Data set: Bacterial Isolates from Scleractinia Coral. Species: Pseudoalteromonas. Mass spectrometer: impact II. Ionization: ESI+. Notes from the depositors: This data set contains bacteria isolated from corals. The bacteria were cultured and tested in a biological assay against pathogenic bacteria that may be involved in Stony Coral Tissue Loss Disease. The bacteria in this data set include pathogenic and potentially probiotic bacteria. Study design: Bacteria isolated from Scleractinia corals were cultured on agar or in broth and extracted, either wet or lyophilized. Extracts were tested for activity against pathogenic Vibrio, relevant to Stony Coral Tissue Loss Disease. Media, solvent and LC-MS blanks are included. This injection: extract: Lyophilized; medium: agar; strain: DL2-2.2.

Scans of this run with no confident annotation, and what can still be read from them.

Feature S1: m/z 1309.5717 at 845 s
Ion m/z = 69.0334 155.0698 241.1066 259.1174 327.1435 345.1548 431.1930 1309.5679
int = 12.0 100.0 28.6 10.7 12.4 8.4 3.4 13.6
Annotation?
Ion formula probably C60H93O31+. Confidence 0.62.
Candidates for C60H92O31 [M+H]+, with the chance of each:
  0.18 CC(O)CC(=O)OC(C)CC(=O)OC(C)CC(=O)OC(C)CC(=O)OC(C)CC(=O)OC(C)CC(=O)OC(C)CC(=O)OC(C)CC(=O)OC(C)CC(=O)OC(C)CC(=O)OC(C)CC(=O)OC(C)CC(=O)OC(C)CC(=O)OC(C)CC(=O)OC(C)CC(=O)O (in silico)
  0.82 something else
Assigned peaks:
  1309.5679 = C60H93O31+ precursor
  345.1548 = C16H25O8+
  327.1435 = C16H23O7+
  259.1174 = C12H19O6+
  241.1066 = C12H17O5+
  155.0698 = C8H11O3+
  69.0334 = C4H5O+

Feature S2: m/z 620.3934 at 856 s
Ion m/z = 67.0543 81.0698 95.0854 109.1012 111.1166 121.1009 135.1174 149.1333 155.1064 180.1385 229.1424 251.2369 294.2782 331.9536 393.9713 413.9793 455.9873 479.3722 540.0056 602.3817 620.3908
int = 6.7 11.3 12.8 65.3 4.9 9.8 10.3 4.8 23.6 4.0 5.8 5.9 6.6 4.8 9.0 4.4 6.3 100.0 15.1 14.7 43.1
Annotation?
Ranked ion formulas (unconfirmed): C38H54NO6+ (score 0.71, explains 77%); C31H59NO9P+ (score 0.27, explains 81%). If C38H54NO6+: fragments: 602.3817 C38H52NO5+, 294.2782 C19H36NO+, 251.2369 C17H31O+, 229.1424 C12H21O4+, 155.1064 C9H15O2+, 149.1333 C11H17+, 135.1174 C10H15+, 121.1009 C9H13+, 111.1166 C8H15+, 109.1012 C8H13+, 95.0854 C7H11+, 81.0698 C6H9+, 67.0543 C5H7+. Neutral losses: H2O to 602.3817.

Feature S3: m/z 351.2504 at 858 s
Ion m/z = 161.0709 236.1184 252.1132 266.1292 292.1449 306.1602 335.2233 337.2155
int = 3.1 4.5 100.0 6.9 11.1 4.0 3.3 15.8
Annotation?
Ion formula C19H36NaO4+; adduct and structure open. This ion alone may not settle the call. Some main peaks are unassigned, so the spectrum may be mixed.

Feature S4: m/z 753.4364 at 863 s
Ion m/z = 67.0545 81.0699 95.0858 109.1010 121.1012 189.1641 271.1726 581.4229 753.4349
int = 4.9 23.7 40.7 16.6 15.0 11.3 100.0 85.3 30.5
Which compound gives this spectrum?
Ranked ion formulas (unconfirmed): C48H65O3S2+ (score 0.78, explains 100%). If right, neutral C48H64O3S2, [M+H]+. If C48H65O3S2+: fragment formulas: 271.1726 C15H27O2S+, 189.1641 C14H21+, 121.1012 C9H13+, 109.1010 C8H13+, 95.0858 C7H11+, 81.0699 C6H9+, 67.0545 C5H7+.

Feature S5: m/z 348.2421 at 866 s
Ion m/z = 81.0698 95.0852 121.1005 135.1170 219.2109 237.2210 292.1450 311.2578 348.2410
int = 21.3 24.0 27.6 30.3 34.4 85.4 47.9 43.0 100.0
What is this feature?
Small ions: 135.1170 C10H15+, 121.1005 C9H13+, 95.0852 C7H11+, 81.0698 C6H9+.

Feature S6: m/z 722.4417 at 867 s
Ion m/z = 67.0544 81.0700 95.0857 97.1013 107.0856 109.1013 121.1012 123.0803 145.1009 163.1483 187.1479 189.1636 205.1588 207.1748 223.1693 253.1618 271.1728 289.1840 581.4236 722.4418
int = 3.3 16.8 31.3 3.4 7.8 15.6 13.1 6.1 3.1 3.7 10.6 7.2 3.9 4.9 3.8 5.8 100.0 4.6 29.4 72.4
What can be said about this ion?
Neutral losses: C2H8NO4P to 581.4236. Small ions: 123.0803 C8H11O+, 121.1012 C9H13+, 109.1013 C8H13+, 107.0856 C8H11+, 95.0857 C7H11+, 81.0700 C6H9+.

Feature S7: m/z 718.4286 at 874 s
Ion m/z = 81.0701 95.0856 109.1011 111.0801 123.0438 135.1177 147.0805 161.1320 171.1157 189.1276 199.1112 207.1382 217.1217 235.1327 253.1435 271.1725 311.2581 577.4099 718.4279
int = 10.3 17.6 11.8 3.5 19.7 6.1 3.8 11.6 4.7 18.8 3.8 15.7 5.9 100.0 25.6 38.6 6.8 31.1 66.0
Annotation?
Neutral losses: C2H8NO4P to 577.4099. Small ions: 161.1320 C12H17+, 123.0438 C7H7O2+, 109.1011 C8H13+, 95.0856 C7H11+, 81.0701 C6H9+.

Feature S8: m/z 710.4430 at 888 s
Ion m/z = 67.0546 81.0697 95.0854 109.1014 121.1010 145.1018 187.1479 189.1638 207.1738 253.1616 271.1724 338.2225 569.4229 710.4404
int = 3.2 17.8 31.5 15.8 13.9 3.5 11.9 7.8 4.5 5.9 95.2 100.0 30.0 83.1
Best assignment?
Neutral losses: C2H8NO4P to 569.4229. Small ions: 121.1010 C9H13+, 109.1014 C8H13+, 95.0854 C7H11+, 81.0697 C6H9+.

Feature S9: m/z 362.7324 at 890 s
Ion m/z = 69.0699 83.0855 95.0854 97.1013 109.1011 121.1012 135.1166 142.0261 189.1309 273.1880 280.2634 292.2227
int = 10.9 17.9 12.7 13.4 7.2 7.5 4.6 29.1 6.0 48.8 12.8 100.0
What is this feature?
Small ions: 121.1012 C9H13+, 109.1011 C8H13+, 97.1013 C7H13+, 95.0854 C7H11+, 83.0855 C6H11+, 69.0699 C5H9+.

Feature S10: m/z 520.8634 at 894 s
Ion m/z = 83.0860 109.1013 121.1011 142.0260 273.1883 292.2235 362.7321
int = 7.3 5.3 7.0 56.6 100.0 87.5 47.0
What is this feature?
Small ions: 121.1011 C9H13+, 109.1013 C8H13+, 83.0860 C6H11+.

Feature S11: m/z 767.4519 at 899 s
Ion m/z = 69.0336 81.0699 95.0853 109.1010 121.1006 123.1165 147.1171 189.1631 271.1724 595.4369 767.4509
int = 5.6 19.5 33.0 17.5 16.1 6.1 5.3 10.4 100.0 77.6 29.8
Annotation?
Small ions: 147.1171 C11H15+, 123.1165 C9H15+, 121.1006 C9H13+, 109.1010 C8H13+, 95.0853 C7H11+, 81.0699 C6H9+, 69.0336 C4H5O+.

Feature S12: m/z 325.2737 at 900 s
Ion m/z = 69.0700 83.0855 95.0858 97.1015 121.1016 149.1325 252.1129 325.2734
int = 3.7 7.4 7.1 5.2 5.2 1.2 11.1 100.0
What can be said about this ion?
Ion formula probably C20H37O3+. Possibly formed in the source. Confidence 0.82.
Assigned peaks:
  325.2734 = C20H37O3+ precursor
  149.1325 = C11H17+
  121.1016 = C9H13+
  97.1015 = C7H13+
  95.0858 = C7H11+
  83.0855 = C6H11+
  69.0700 = C5H9+

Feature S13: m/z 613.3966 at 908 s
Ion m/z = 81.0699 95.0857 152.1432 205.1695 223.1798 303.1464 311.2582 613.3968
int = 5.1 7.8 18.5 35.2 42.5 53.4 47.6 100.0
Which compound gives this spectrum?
Ranked ion formulas (unconfirmed): C32H58N2O7P+ (score 0.09, explains 100%). Small ions: 152.1432 C10H18N+, 95.0857 C7H11+, 81.0699 C6H9+.

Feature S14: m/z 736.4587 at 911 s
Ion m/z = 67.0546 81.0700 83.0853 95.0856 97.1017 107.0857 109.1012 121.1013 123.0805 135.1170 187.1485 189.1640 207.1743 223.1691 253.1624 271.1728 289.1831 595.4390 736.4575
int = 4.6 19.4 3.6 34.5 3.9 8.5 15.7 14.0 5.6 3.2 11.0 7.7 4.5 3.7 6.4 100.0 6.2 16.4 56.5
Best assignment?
Neutral losses: C2H8NO4P to 595.4390. Small ions: 123.0805 C8H11O+, 121.1013 C9H13+, 109.1012 C8H13+, 107.0857 C8H11+, 95.0856 C7H11+, 81.0700 C6H9+.

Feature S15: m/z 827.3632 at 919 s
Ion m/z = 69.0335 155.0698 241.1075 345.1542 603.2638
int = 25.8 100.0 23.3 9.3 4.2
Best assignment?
Small ions: 155.0698 C8H11O3+, 69.0335 C4H5O+.

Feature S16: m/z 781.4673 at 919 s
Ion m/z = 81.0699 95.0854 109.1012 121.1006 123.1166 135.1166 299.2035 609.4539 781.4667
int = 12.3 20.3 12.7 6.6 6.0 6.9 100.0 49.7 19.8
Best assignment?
Small ions: 135.1166 C10H15+, 123.1166 C9H15+, 121.1006 C9H13+, 109.1012 C8H13+, 95.0854 C7H11+, 81.0699 C6H9+.

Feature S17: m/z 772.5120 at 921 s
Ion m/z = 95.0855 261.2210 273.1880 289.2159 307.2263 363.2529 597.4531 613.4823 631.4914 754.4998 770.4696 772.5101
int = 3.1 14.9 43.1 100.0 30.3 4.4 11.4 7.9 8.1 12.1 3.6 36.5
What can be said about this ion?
A weak lead: PE 36:4;O2, C41H74NO10P, [M+H]+. Confidence 0.53.
Assigned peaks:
  772.5101 = C41H75NO10P+ precursor
  754.4998 = C41H73NO9P+ (loss of H2O)
  631.4914 = C39H67O6+
  597.4531 = C38H61O5+
  363.2529 = C22H35O4+
  307.2263 = C19H31O3+
  289.2159 = C19H29O2+
  261.2210 = C18H29O+

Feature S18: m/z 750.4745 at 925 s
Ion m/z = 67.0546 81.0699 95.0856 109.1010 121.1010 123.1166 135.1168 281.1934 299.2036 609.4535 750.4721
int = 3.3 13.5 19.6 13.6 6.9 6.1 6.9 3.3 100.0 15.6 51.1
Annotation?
Neutral losses: C2H8NO4P to 609.4535. Small ions: 135.1168 C10H15+, 123.1166 C9H15+, 121.1010 C9H13+, 109.1010 C8H13+, 95.0856 C7H11+, 81.0699 C6H9+.

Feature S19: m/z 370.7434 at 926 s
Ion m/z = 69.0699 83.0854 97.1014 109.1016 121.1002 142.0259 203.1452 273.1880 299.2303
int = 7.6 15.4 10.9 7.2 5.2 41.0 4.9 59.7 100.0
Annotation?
Small ions: 109.1016 C8H13+, 97.1014 C7H13+, 83.0854 C6H11+, 69.0699 C5H9+.

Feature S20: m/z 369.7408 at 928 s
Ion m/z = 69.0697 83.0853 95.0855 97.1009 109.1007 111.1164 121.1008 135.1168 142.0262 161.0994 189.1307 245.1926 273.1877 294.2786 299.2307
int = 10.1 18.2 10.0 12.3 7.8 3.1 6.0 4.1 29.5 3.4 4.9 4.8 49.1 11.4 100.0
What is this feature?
Small ions: 121.1008 C9H13+, 109.1007 C8H13+, 97.1009 C7H13+, 95.0855 C7H11+, 83.0853 C6H11+, 69.0697 C5H9+.

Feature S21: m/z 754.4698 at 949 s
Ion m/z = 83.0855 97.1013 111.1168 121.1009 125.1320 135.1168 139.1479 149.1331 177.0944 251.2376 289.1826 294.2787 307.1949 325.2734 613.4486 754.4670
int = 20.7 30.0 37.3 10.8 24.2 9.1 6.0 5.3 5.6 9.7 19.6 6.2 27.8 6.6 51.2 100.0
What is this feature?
Small ions: 139.1479 C10H19+, 135.1168 C10H15+, 125.1320 C9H17+, 121.1009 C9H13+, 111.1168 C8H15+, 97.1013 C7H13+, 83.0855 C6H11+.

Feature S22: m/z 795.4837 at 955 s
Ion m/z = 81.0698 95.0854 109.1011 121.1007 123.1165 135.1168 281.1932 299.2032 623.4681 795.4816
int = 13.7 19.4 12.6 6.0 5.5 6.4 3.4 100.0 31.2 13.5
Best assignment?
Small ions: 135.1168 C10H15+, 123.1165 C9H15+, 121.1007 C9H13+, 109.1011 C8H13+, 95.0854 C7H11+, 81.0698 C6H9+.
